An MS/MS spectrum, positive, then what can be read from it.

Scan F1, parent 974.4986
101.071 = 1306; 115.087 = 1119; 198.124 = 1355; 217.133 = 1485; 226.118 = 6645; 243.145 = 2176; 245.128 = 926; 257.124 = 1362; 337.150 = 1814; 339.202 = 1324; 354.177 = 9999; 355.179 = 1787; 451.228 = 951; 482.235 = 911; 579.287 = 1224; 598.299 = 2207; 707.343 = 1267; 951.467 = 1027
Ion formula C48H77O20+; adduct and structure open. What was isolated is the M+1 isotope of that ion. RT 287 s.

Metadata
Source given for the study: food metagenome
Mass spectrometer: maXis
Method: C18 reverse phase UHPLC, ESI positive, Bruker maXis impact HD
Food category: food_source_complex
Material: Bread_NS_as_to_major_flour_toasted
Extract: ethanol-water (19:1)
Setting: solid material, frozen
Title: GFOP - Food - Beverage - Data set 1
